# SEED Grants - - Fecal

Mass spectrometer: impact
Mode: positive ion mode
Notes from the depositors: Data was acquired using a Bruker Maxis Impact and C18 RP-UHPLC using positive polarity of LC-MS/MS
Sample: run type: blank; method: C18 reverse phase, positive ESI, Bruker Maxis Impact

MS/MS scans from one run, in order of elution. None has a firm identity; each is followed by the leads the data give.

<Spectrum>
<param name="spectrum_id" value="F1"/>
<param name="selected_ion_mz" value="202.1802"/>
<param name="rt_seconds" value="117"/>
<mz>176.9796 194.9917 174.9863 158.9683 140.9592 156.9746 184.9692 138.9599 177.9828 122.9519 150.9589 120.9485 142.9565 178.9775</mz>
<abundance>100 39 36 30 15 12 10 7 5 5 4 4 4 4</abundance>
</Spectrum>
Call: Tentative composition C11H24NO2+. Some main peaks are unassigned, so the spectrum may be mixed.

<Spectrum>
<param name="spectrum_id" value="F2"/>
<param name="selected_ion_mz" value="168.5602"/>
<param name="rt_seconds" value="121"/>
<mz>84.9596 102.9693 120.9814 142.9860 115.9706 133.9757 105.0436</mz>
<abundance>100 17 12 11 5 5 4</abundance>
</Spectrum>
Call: Reads as inorganic or metal-containing ion.

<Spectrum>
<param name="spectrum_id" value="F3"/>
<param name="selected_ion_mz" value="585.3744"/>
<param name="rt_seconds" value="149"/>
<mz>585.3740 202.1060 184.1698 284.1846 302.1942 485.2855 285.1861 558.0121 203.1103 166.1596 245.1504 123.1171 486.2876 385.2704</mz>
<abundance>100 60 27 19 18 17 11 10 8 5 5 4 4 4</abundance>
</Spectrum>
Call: Formula candidates: C30H53N2O9+ 0.08. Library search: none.

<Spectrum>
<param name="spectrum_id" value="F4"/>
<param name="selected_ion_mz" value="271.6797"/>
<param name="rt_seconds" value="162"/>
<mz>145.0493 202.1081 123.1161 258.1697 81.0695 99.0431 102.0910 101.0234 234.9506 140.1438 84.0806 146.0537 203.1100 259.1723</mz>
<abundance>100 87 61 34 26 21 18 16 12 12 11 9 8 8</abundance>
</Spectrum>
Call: No confident formula. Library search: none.

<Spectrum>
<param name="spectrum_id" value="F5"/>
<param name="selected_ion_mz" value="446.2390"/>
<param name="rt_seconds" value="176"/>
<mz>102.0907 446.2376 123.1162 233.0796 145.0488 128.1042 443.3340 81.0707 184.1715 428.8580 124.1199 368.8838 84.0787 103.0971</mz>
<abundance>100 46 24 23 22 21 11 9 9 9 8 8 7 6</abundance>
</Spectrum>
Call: Tentative composition C21H36NO9+.
Fragment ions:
- 446.2376 precursor
- 233.0796 C13H13O4+
- 184.1715 C11H22NO+
- 145.0488 C6H9O4+
- 123.1162 C9H15+
- 102.0907 C5H12NO+
- 81.0707 C6H9+
Ranked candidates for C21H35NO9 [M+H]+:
- CC1(C)CC(OC(=O)CCC(=O)OCCOC(=O)CCC(=O)O)CC(C)(C)N1CCO (in silico), p=0.21
- other, p=0.79

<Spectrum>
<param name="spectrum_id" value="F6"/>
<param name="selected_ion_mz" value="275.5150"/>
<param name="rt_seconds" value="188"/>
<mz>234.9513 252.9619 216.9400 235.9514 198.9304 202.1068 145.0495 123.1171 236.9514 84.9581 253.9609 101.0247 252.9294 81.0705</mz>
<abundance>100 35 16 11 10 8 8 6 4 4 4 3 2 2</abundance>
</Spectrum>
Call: Reads as inorganic or metal-containing ion.

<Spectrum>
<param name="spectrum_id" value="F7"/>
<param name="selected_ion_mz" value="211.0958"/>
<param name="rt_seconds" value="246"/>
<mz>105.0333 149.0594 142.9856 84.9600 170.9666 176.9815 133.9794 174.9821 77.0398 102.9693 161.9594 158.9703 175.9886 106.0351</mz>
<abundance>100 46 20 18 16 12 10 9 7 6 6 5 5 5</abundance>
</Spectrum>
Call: Likely 2-(2-Hydroxyethoxy)ethyl benzoate, O=C(OCCOCCO)c1ccccc1 (C11H14O4, [M+H]+).
Fragment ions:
- 149.0594 C9H9O2+ (piece *CCOC(=O)c1ccccc1)
- 105.0333 C7H5O+ benzoyl
- 77.0398 C6H5+ phenyl
Ranked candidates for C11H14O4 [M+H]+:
- 2-(2-Hydroxyethoxy)ethyl benzoate, O=C(OCCOCCO)c1ccccc1, p=0.71
- other, p=0.29

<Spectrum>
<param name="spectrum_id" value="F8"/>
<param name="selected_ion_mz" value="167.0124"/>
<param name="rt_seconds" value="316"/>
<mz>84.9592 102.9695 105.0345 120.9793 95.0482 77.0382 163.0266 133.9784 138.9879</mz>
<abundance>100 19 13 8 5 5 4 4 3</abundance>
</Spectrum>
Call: Reads as inorganic or metal-containing ion.

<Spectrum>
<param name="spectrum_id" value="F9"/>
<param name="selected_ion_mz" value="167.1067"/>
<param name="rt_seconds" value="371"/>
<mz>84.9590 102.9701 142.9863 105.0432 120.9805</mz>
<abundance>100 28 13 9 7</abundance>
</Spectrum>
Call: Reads as inorganic or metal-containing ion.

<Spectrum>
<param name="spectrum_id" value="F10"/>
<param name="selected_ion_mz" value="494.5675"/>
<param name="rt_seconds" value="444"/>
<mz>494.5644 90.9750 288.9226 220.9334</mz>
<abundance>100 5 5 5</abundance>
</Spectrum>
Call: Tentative composition C34H72N+.

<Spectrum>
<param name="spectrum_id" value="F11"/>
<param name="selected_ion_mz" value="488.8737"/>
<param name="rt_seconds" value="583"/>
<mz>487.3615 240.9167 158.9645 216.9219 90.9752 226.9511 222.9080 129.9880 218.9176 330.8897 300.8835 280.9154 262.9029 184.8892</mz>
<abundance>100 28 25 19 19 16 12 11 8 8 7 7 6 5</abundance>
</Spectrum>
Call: Reads as inorganic or metal-containing ion.

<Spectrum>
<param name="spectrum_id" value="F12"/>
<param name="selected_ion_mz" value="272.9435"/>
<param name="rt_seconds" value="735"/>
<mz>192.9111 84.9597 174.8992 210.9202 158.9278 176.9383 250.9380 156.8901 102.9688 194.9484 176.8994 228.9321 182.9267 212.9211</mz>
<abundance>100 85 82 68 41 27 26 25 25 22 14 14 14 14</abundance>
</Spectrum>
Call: Reads as inorganic or metal-containing ion.

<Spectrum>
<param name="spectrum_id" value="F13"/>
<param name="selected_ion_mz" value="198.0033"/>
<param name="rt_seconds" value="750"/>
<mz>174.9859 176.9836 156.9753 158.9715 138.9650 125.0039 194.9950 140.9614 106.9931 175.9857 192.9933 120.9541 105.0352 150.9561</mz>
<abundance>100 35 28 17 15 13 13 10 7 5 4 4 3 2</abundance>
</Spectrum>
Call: Reads as inorganic or metal-containing ion.
